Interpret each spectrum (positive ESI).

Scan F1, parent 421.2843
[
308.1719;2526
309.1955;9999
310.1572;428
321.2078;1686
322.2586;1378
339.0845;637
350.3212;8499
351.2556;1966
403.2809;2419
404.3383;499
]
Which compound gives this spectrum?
C27H37N2O2+; most likely C27H36N2O2 as [M+H]+. No structure assigned. Elutes at 14.7 min.

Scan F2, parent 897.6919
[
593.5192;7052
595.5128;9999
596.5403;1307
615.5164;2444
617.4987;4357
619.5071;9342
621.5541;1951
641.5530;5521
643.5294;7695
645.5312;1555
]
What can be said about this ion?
The ion is C57H94NaO6+. A better scan would help confirm this. Elutes at 26.3 min.

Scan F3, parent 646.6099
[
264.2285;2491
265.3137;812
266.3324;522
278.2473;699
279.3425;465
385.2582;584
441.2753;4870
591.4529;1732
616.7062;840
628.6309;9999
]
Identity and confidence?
The ion is C40H81NNaO3+. This ion alone may not settle the call. Elutes at 24.8 min.

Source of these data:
Organism or sample type: Homo sapiens
MS platform: LTQ Velos ETD
Sample: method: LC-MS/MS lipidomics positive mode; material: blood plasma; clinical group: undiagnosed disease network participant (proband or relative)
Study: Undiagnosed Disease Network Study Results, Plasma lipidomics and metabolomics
